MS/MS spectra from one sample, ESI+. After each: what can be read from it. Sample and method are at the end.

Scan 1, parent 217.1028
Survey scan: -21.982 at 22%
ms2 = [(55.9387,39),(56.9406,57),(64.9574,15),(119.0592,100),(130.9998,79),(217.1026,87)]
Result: Likely inorganic or metal-containing ion. A better scan would help confirm this. Estimated probability 0.78. tR 25.8 min. Collision energy 20.

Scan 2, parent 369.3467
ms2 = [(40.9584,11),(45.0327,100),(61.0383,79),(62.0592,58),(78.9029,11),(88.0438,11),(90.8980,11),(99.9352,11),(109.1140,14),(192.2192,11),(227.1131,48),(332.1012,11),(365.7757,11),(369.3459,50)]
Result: Fragments with one fitting formula: 62.0592 C2H8NO+, 45.0327 C2H5O+. Candidate ion formulas, none certain: C22H45N2O2+ (score 0.25, explains 41%). tR 25.8 min. Collision energy 20.

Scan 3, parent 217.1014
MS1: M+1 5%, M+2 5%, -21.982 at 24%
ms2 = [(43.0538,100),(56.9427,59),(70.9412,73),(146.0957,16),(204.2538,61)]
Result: Likely inorganic or metal-containing ion. A better scan would help confirm this. Estimated probability 0.78. tR 25.8 min. Collision energy 20.

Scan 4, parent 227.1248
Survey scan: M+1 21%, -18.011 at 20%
ms2 = [(45.0325,64,"C2H5O+"),(46.0643,100),(51.0236,82,"C4H3+"),(57.0678,63,"C4H9+"),(73.0282,82,"C3H5O2+")]
Result: Ion formula probably C12H19O4+. A better scan would help confirm this. Estimated probability 0.73. tR 25.8 min. Collision energy 20.
Chance of each structure for C12H18O4 [M+H]+: 13% Dibutyl squarate, CCCCOc1c(OCCCC)c(=O)c1=O; 87% something else

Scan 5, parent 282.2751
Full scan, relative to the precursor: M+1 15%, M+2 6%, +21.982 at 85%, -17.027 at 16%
ms2 = [(43.0174,40,"C2H3O+"),(45.0326,57,"C2H5O+"),(56.9415,35),(57.0682,100,"C4H9+"),(63.9920,6),(71.0846,27,"C5H11+"),(83.9052,6),(117.0667,41),(157.8587,6),(162.9950,17),(163.9431,6),(187.8039,6),(203.9733,6),(282.2791,20,"C18H36NO+ precursor")]
Result: Ion formula probably C18H36NO+. A better scan would help confirm this. Estimated probability 0.89. tR 25.8 min. Collision energy 20.

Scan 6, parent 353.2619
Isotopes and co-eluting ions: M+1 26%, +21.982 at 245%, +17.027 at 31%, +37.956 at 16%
ms2 = [(45.0332,100,"C2H5O+"),(57.0689,57,"C4H9+"),(57.0770,53),(61.0394,52),(71.0343,10),(74.8897,10),(137.1671,10),(201.8419,10),(212.9042,10),(281.0101,10),(285.8690,28),(306.0363,10)]
Result: Ion formula probably C21H37O4+. This ion alone may not settle the call. Estimated probability 0.63. tR 25.8 min. Collision energy 20.

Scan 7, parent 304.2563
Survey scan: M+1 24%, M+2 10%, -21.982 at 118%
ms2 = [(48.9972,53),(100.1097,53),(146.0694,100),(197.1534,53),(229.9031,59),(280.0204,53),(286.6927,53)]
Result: Ion formula probably C18H35NNaO+. This ion alone may not settle the call. Much of the strong signal is not assigned to this ion. tR 25.8 min. Collision energy 20.

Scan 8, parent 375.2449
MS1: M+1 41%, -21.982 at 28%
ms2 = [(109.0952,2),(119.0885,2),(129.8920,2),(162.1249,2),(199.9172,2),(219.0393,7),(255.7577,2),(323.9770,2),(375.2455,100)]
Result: Ion formula probably C21H36NaO4+. This ion alone may not settle the call. tR 25.8 min. Collision energy 20.

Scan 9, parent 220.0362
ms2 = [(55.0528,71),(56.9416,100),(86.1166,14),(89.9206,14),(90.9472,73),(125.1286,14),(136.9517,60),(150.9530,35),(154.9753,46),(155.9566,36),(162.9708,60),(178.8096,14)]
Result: Likely inorganic or metal-containing ion. Estimated probability 0.65. tR 25.8 min. Collision energy 20.

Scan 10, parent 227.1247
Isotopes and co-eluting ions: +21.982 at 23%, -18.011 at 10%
ms2 = [(45.0342,100,"C2H5O+"),(55.0529,51,"C4H7+"),(105.0429,76),(126.9390,13),(167.0244,13),(199.1357,13),(210.0517,13)]
Result: Ion formula probably C12H19O4+. A better scan would help confirm this. Estimated probability 0.73. tR 25.8 min. Collision energy 20.
Chance of each structure for C12H18O4 [M+H]+: 13% Dibutyl squarate, CCCCOc1c(OCCCC)c(=O)c1=O; 87% something else

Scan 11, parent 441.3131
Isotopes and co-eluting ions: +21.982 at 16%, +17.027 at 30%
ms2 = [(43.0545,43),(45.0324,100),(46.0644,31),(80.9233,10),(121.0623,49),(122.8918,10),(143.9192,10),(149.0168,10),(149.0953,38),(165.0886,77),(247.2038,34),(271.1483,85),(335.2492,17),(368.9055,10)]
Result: Fragments with one fitting formula: 46.0644 C2H8N+, 45.0324 C2H5O+, 43.0545 C3H7+. tR 25.8 min. Collision energy 20.

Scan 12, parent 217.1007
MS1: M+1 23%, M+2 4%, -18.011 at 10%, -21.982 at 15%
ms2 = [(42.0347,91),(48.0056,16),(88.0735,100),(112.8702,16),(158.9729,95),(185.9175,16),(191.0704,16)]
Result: Likely inorganic or metal-containing ion. A better scan would help confirm this. Estimated probability 0.78. tR 25.8 min. Collision energy 20.

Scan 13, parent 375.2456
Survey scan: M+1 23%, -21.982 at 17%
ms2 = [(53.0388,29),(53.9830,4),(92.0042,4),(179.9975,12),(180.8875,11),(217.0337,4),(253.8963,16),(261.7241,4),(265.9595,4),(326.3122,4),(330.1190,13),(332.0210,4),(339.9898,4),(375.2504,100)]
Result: Ion formula probably C21H36NaO4+. This ion alone may not settle the call. tR 25.8 min. Collision energy 20.

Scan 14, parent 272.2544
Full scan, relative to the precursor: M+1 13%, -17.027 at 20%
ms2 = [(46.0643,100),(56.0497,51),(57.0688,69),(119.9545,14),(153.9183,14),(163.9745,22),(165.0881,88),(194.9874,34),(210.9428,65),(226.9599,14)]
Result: Fragments with one fitting formula: 57.0688 C4H9+, 56.0497 C3H6N+, 46.0643 C2H8N+. tR 25.8 min. Collision energy 20.

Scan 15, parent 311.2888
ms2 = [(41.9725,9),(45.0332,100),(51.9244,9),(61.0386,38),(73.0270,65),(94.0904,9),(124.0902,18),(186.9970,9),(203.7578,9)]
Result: Fragments with one fitting formula: 73.0270 C3H5O2+, 45.0332 C2H5O+. The spectrum may be mixed. tR 25.8 min. Collision energy 20.

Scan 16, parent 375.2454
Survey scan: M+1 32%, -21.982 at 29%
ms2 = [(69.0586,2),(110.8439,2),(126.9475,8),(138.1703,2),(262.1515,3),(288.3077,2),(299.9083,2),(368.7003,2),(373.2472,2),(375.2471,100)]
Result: Ion formula probably C21H36NaO4+. This ion alone may not settle the call. tR 25.8 min. Collision energy 20.

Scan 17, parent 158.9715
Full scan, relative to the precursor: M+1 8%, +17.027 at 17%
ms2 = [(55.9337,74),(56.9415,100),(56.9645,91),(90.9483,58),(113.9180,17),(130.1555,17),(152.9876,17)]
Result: Probably not a sample metabolite as such: iron adduct ion, FeC4H7O3+. A better scan would help confirm this. Estimated probability 0.90. tR 25.8 min. Collision energy 20.

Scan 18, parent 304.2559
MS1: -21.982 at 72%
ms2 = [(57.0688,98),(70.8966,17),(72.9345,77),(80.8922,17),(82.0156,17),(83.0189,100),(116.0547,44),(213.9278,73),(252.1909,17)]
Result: Ion formula probably C18H35NNaO+. This ion alone may not settle the call. Much of the strong signal is not assigned to this ion. tR 25.8 min. Collision energy 20.

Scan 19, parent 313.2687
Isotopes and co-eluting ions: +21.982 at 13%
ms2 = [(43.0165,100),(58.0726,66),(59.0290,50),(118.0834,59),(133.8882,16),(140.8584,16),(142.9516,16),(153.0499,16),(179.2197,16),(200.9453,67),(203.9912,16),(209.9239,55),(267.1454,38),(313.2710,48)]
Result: Ion formula probably C19H37O3+. A better scan would help confirm this. Much of the strong signal is not assigned to this ion. tR 25.8 min. Collision energy 20.

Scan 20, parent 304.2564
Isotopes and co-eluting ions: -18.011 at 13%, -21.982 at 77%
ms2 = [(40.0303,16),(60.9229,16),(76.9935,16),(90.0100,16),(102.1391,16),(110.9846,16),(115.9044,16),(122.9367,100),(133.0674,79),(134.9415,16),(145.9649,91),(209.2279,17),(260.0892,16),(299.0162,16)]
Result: Ion formula probably C18H35NNaO+. This ion alone may not settle the call. Much of the strong signal is not assigned to this ion. tR 25.8 min. Collision energy 20.

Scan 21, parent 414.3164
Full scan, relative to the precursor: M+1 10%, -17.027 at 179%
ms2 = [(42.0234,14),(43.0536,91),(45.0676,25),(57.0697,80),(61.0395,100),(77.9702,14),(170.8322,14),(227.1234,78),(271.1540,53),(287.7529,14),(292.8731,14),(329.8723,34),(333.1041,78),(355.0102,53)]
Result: Fragments with one fitting formula: 57.0697 C4H9+, 43.0536 C3H7+. tR 25.8 min. Collision energy 20.

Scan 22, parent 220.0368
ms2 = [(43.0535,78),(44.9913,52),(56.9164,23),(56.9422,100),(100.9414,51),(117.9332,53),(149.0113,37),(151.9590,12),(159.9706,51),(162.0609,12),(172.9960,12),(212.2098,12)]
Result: Likely inorganic or metal-containing ion. A better scan would help confirm this. Estimated probability 0.78. tR 25.8 min. Collision energy 20.

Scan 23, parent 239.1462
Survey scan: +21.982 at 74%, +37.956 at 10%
ms2 = [(43.0173,21,"C2H3O+"),(45.0328,100,"C2H5O+"),(61.0517,21),(72.9385,27),(80.8808,5),(108.9570,19),(112.9003,5),(115.9552,22),(147.0586,5),(154.0470,5),(158.1155,5),(173.1449,5),(178.8874,5)]
Result: C10H23O6+; most likely C10H22O6 as [M+H]+. No structure assigned. A better scan would help confirm this. Estimated probability 0.92. tR 25.8 min. Collision energy 20.
Chance of each structure for C10H22O6 [M+H]+: 27% pentaethylene glycol, OCCOCCOCCOCCOCCO; 73% something else

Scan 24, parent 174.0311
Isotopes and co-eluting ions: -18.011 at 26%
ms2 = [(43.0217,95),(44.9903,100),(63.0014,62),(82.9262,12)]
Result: Likely inorganic or metal-containing ion. A better scan would help confirm this. Estimated probability 0.78. tR 25.8 min. Collision energy 20.

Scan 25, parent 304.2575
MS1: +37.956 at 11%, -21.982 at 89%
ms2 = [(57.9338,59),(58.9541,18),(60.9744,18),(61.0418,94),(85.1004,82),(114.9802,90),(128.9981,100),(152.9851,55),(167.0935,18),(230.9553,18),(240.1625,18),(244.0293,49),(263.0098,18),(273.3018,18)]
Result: Ion formula probably C18H35NNaO+. This ion alone may not settle the call. Much of the strong signal is not assigned to this ion. tR 25.8 min. Collision energy 20.

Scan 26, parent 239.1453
ms2 = [(43.0174,22,"C2H3O+"),(45.0338,100,"C2H5O+"),(48.9884,6),(50.9437,6),(51.0235,54,"C4H3+"),(55.9336,71),(63.0414,29),(128.1211,6),(157.0580,6),(192.8516,6),(209.9970,6),(231.0437,6)]
Result: C10H23O6+; most likely C10H22O6 as [M+H]+. No structure assigned. A better scan would help confirm this. Estimated probability 0.92. The spectrum may be mixed. tR 25.9 min. Collision energy 20.
Chance of each structure for C10H22O6 [M+H]+: 27% pentaethylene glycol, OCCOCCOCCOCCOCCO; 73% something else

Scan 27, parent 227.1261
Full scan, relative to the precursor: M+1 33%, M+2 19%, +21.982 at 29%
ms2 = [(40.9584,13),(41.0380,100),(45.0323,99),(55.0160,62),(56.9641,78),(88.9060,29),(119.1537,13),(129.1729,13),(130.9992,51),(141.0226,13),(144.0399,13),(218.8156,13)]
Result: Fragments with one fitting formula: 55.0160 C3H3O+, 45.0323 C2H5O+, 41.0380 C3H5+. tR 25.9 min. Collision energy 20.

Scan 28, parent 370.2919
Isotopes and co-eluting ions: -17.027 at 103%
ms2 = [(43.0297,49),(45.0321,83,"C2H5O+"),(57.0703,90,"C4H9+"),(61.0377,100),(65.0208,10),(71.0845,48,"C5H11+"),(130.8791,10),(133.0852,51),(161.1302,32,"C12H17+"),(165.0904,42,"C10H13O2+"),(182.9952,53),(187.9809,38),(196.8535,18),(274.0271,35)]
Result: Ion formula probably C21H40NO4+. A better scan would help confirm this. Estimated probability 0.76. tR 25.9 min. Collision energy 20.

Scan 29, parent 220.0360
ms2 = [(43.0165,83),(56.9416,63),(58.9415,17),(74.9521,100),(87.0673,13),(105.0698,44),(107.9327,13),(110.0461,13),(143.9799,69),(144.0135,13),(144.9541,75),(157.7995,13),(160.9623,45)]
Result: Likely inorganic or metal-containing ion. Estimated probability 0.65. The spectrum may be mixed. tR 25.9 min. Collision energy 20.

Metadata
Sample origin: Homo sapiens
MS platform: Bruker TIMS tof MS
Preparation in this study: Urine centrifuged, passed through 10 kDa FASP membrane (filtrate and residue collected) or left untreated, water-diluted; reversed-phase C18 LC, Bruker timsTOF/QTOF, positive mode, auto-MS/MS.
Material: urine
Extract: FASP filtrate
Run details: chromatography: Reversed phase; Bruker Intensity Solo 1.8 C18-2 (2.1 × 100 mm 1.8 μm 90 Å); sample source: Urine
Title: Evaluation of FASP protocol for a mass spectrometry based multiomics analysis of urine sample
